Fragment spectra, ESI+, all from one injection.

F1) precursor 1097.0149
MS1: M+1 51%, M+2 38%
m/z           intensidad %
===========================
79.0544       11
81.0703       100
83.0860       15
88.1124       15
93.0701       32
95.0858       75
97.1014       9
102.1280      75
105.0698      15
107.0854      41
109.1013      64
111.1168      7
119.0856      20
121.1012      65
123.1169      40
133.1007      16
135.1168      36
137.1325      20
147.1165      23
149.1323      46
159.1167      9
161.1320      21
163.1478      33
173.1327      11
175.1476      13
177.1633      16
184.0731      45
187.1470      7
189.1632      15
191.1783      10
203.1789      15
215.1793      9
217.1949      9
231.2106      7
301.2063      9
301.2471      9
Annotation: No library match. Formula: undetermined. By mass alone: 173.1327 C13H17+, 163.1478 C12H19+, 159.1167 C12H15+, 149.1323 C11H17+, 147.1165 C11H15+, 137.1325 C10H17+, 135.1168 C10H15+, 133.1007 C10H13+, 123.1169 C9H15+, 121.1012 C9H13+, 119.0856 C9H11+, 111.1168 C8H15+, 109.1013 C8H13+, 107.0854 C8H11+, 105.0698 C8H9+, 102.1280 C6H16N+, 97.1014 C7H13+, 95.0858 C7H11+, 93.0701 C7H9+, 88.1124 C5H14N+, 83.0860 C6H11+, 81.0703 C6H9+, 79.0544 C6H7+. RT 1061 s. Energy setting: 25.

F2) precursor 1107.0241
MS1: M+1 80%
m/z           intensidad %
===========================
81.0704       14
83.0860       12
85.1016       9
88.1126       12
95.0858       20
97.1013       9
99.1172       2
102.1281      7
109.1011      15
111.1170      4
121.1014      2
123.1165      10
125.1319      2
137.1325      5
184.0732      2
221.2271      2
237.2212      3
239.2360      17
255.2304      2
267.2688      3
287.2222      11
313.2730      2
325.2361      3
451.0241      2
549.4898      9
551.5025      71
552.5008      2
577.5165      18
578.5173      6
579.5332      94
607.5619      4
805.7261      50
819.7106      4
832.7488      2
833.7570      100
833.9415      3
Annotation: Likely CCCCCCCCCCCCCCCC(=O)OCC(COC(=O)CCCCCC(CCCCCCCCCCC)OC(=O)CCCCCCCCCCCCCCC)OC(=O)CCCCCCCCCCCCCCC or a close isomer (C69H132O8, [M+NH4]+). Likely class: Glycerolipids. RT 1065 s. Energy setting: 25.
Annotated peaks: 833.7570 = C53H101O6+; 805.7261 = C51H97O6+; 287.2222 = C16H31O4+; 137.1325 = C10H17+; 123.1165 = C9H15+; 111.1170 = C8H15+; 109.1011 = C8H13+; 97.1013 = C7H13+; 95.0858 = C7H11+; 85.1016 = C6H13+; 83.0860 = C6H11+; 81.0704 = C6H9+

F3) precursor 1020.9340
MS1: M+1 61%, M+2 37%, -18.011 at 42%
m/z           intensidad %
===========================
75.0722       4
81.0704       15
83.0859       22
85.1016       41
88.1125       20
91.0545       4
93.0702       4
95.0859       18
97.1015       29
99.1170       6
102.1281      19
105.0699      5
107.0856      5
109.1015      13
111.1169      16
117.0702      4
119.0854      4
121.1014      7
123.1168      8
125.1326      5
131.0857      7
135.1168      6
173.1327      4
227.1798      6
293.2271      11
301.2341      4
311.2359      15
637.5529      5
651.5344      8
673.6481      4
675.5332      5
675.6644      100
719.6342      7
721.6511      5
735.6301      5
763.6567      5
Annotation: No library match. Formula: undetermined. By mass alone: 135.1168 C10H15+, 131.0857 C10H11+, 123.1168 C9H15+, 121.1014 C9H13+, 111.1169 C8H15+, 109.1015 C8H13+, 107.0856 C8H11+, 102.1281 C6H16N+, 99.1170 C7H15+, 97.1015 C7H13+, 95.0859 C7H11+, 88.1125 C5H14N+, 85.1016 C6H13+, 83.0859 C6H11+, 81.0704 C6H9+. RT 1065 s. Energy setting: 25.

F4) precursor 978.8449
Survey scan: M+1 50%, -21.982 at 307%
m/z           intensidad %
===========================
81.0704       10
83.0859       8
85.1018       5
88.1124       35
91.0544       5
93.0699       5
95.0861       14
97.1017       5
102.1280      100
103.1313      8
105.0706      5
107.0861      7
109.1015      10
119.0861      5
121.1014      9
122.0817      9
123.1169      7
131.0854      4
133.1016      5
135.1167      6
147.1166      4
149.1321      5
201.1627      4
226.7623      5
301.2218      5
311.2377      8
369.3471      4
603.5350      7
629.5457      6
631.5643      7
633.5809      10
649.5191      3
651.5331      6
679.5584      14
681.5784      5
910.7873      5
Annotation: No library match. Formula: undetermined. By mass alone: 135.1167 C10H15+, 133.1016 C10H13+, 123.1169 C9H15+, 122.0817 C4H12NO3+, 121.1014 C9H13+, 109.1015 C8H13+, 107.0861 C8H11+, 102.1280 C6H16N+, 95.0861 C7H11+, 93.0699 C7H9+, 91.0544 C7H7+, 88.1124 C5H14N+, 83.0859 C6H11+, 81.0704 C6H9+. RT 1066 s. Energy setting: 25.

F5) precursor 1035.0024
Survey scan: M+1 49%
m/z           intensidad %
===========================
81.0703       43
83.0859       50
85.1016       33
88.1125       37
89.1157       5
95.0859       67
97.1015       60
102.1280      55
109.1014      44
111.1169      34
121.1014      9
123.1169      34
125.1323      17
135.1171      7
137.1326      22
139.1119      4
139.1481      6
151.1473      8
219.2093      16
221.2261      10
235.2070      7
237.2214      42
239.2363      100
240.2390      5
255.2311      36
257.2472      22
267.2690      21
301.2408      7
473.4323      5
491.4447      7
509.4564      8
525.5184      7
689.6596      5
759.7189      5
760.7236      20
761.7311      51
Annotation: Tentative composition C66H132NO6+. RT 1067 s. Energy setting: 25.
Annotated peaks: 509.4564 = C32H61O4+; 491.4447 = C32H59O3+; 267.2690 = C18H35O+; 257.2472 = C16H33O2+; 255.2311 = C16H31O2+; 239.2363 = C16H31O+; 237.2214 = C16H29O+; 235.2070 = C16H27O+; 221.2261 = C16H29+; 139.1481 = C10H19+; 139.1119 = C9H15O+; 137.1326 = C10H17+; 135.1171 = C10H15+; 125.1323 = C9H17+; 123.1169 = C9H15+; 121.1014 = C9H13+; 111.1169 = C8H15+; 109.1014 = C8H13+; 97.1015 = C7H13+; 95.0859 = C7H11+; 85.1016 = C6H13+; 83.0859 = C6H11+; 81.0703 = C6H9+

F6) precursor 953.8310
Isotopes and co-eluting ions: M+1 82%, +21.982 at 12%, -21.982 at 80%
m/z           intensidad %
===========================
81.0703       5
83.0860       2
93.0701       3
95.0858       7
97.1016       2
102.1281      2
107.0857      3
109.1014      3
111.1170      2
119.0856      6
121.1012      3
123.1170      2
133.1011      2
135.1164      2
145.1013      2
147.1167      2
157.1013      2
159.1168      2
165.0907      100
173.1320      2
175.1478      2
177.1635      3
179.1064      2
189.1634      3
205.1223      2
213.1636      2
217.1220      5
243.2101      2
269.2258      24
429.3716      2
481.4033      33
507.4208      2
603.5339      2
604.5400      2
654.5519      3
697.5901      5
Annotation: Tentative composition C61H110NO6+. RT 1072 s. Energy setting: 25.

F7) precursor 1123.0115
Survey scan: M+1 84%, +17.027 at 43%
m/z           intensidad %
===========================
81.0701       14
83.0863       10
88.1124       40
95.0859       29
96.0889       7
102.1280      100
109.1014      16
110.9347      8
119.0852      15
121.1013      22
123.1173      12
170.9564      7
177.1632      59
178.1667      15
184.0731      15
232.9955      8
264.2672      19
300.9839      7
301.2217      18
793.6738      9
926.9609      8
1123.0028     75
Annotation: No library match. Formula: undetermined. By mass alone: 123.1173 C9H15+, 121.1013 C9H13+, 119.0852 C9H11+, 109.1014 C8H13+, 102.1280 C6H16N+, 95.0859 C7H11+, 88.1124 C5H14N+, 83.0863 C6H11+, 81.0701 C6H9+. RT 1073 s. Energy setting: 25.

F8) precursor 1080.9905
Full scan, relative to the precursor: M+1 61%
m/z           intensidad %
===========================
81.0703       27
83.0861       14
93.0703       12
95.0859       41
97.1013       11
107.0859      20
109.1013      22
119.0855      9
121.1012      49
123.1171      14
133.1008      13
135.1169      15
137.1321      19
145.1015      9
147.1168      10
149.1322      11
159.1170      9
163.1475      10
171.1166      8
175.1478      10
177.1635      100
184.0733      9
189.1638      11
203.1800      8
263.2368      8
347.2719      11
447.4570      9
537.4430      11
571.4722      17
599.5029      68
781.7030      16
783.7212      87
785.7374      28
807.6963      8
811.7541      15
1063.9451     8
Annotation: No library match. Formula: undetermined. By mass alone: 171.1166 C13H15+, 159.1170 C12H15+, 149.1322 C11H17+, 147.1168 C11H15+, 145.1015 C11H13+, 137.1321 C10H17+, 135.1169 C10H15+, 133.1008 C10H13+, 123.1171 C9H15+, 121.1012 C9H13+, 119.0855 C9H11+, 109.1013 C8H13+, 107.0859 C8H11+, 97.1013 C7H13+, 95.0859 C7H11+, 93.0703 C7H9+, 83.0861 C6H11+, 81.0703 C6H9+. RT 1076 s. Energy setting: 25.

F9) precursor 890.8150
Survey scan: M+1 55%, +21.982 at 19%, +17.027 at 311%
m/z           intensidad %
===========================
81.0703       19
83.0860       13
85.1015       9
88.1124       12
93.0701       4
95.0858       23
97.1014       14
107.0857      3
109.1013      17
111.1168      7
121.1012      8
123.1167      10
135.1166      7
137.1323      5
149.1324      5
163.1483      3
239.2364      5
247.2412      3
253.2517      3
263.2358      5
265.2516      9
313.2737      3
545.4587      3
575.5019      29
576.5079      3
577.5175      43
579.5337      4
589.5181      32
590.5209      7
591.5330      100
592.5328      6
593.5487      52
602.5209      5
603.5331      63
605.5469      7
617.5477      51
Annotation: Ion formula C56H108NO6+; adduct and structure open. Likely class: Glycerolipids. RT 1077 s. Energy setting: 25.
Annotated peaks: 603.5331 = C39H71O4+; 593.5487 = C38H73O4+; 592.5328 = C37H70NO4+; 589.5181 = C38H69O4+; 579.5337 = C37H71O4+; 577.5175 = C37H69O4+; 575.5019 = C37H67O4+; 239.2364 = C16H31O+; 149.1324 = C11H17+; 137.1323 = C10H17+; 135.1166 = C10H15+; 123.1167 = C9H15+; 121.1012 = C9H13+; 111.1168 = C8H15+; 109.1013 = C8H13+; 97.1014 = C7H13+; 95.0858 = C7H11+; 85.1015 = C6H13+; 83.0860 = C6H11+; 81.0703 = C6H9+

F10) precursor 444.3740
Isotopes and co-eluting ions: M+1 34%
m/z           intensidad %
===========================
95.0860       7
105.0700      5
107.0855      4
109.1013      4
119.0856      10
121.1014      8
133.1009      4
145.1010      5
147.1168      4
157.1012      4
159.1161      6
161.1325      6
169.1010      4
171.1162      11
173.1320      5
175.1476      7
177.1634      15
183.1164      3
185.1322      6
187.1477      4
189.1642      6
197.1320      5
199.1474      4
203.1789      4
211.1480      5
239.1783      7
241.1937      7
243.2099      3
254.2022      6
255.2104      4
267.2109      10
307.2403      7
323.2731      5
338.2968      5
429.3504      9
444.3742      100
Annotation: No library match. Formula: undetermined. By mass alone: 173.1320 C13H17+, 169.1010 C13H13+, 161.1325 C12H17+, 157.1012 C12H13+, 147.1168 C11H15+, 145.1010 C11H13+, 133.1009 C10H13+, 121.1014 C9H13+, 119.0856 C9H11+, 109.1013 C8H13+, 107.0855 C8H11+, 105.0700 C8H9+, 95.0860 C7H11+. RT 1078 s. Energy setting: 25.

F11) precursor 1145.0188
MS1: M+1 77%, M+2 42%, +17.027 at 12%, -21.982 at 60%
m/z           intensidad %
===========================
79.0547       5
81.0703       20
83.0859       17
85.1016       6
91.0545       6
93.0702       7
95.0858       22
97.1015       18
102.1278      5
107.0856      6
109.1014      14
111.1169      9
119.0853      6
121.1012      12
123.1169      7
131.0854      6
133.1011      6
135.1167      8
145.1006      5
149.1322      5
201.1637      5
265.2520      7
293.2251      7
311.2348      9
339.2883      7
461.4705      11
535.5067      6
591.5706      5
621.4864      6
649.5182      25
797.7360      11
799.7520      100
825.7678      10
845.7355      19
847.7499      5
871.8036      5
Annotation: Tentative composition C75H134NO6+. RT 1080 s. Energy setting: 25.
Annotated peaks: 825.7678 = C55H101O4+; 799.7520 = C53H99O4+; 797.7360 = C53H97O4+; 649.5182 = C43H69O4+; 461.4705 = C32H61O+; 265.2520 = C18H33O+; 201.1637 = C15H21+; 149.1322 = C11H17+; 145.1006 = C11H13+; 135.1167 = C10H15+; 133.1011 = C10H13+; 131.0854 = C10H11+; 123.1169 = C9H15+; 121.1012 = C9H13+; 119.0853 = C9H11+; 111.1169 = C8H15+; 109.1014 = C8H13+; 107.0856 = C8H11+; 97.1015 = C7H13+; 95.0858 = C7H11+; 93.0702 = C7H9+; 91.0545 = C7H7+; 85.1016 = C6H13+; 83.0859 = C6H11+; 81.0703 = C6H9+; 79.0547 = C6H7+

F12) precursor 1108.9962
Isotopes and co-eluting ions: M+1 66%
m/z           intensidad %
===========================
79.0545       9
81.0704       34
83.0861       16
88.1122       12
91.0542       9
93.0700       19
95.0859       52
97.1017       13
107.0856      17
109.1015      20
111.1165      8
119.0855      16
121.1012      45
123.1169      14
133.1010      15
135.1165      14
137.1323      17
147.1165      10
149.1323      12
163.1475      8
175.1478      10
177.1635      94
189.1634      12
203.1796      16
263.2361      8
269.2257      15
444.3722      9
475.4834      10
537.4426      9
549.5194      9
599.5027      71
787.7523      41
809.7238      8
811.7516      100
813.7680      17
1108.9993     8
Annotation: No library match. Formula: undetermined. By mass alone: 149.1323 C11H17+, 147.1165 C11H15+, 137.1323 C10H17+, 135.1165 C10H15+, 133.1010 C10H13+, 123.1169 C9H15+, 121.1012 C9H13+, 119.0855 C9H11+, 111.1165 C8H15+, 109.1015 C8H13+, 107.0856 C8H11+, 97.1017 C7H13+, 95.0859 C7H11+, 93.0700 C7H9+, 91.0542 C7H7+, 88.1122 C5H14N+, 83.0861 C6H11+, 81.0704 C6H9+, 79.0545 C6H7+. RT 1090 s. Energy setting: 25.

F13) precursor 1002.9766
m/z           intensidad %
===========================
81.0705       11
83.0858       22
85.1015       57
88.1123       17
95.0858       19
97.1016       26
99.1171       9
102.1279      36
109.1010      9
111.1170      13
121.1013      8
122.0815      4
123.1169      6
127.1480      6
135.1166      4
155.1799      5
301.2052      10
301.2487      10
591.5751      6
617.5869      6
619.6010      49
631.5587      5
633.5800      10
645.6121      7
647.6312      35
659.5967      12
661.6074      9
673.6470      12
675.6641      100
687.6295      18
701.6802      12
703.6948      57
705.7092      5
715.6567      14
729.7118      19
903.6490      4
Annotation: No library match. Formula: undetermined. By mass alone: 127.1480 C9H19+, 123.1169 C9H15+, 121.1013 C9H13+, 111.1170 C8H15+, 109.1010 C8H13+, 102.1279 C6H16N+, 99.1171 C7H15+, 97.1016 C7H13+, 95.0858 C7H11+, 88.1123 C5H14N+, 85.1015 C6H13+, 83.0858 C6H11+, 81.0705 C6H9+. RT 1094 s. Energy setting: 25.

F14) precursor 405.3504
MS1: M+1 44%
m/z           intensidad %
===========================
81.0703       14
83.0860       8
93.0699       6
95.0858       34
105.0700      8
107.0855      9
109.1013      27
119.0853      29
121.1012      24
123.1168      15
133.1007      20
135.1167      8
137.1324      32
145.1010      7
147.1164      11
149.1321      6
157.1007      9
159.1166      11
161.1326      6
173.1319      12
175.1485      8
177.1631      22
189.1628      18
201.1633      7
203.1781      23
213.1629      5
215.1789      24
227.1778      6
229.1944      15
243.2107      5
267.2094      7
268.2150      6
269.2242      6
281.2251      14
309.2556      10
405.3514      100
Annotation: Tentative composition C30H45+. A better scan would help confirm this. RT 1095 s. Energy setting: 25.
Annotated peaks: 405.3514 = C30H45+ precursor; 243.2107 = C18H27+; 215.1789 = C16H23+; 201.1633 = C15H21+; 175.1485 = C13H19+; 173.1319 = C13H17+; 161.1326 = C12H17+; 159.1166 = C12H15+; 157.1007 = C12H13+; 149.1321 = C11H17+; 147.1164 = C11H15+; 145.1010 = C11H13+; 137.1324 = C10H17+; 135.1167 = C10H15+; 133.1007 = C10H13+; 123.1168 = C9H15+; 121.1012 = C9H13+; 119.0853 = C9H11+; 109.1013 = C8H13+; 107.0855 = C8H11+; 105.0700 = C8H9+; 95.0858 = C7H11+; 93.0699 = C7H9+; 83.0860 = C6H11+; 81.0703 = C6H9+

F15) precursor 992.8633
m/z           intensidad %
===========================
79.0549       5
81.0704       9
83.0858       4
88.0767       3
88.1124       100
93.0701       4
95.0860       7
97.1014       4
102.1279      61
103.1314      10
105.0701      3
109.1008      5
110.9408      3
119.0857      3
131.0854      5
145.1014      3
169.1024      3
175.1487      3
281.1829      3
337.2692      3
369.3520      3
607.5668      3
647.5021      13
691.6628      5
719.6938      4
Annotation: Tentative composition C64H114NO6+. RT 1098 s. Energy setting: 25.
Annotated peaks: 691.6628 = C45H87O4+; 131.0854 = C10H11+; 109.1008 = C8H13+; 97.1014 = C7H13+; 95.0860 = C7H11+; 81.0704 = C6H9+; 79.0549 = C6H7+

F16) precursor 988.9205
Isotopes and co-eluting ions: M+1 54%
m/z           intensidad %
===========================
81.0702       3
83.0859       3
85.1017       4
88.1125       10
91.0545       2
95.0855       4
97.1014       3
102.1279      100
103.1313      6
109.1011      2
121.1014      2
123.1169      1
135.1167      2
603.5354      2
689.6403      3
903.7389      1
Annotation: Tentative composition C63H122NO6+. RT 1104 s. Energy setting: 25.
Annotated peaks: 95.0855 = C7H11+

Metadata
Instrument: Thermo Q Exactive Plus Orbitrap
Run type: pooled QC
Method: positive mode, reversed phase C18
Sample: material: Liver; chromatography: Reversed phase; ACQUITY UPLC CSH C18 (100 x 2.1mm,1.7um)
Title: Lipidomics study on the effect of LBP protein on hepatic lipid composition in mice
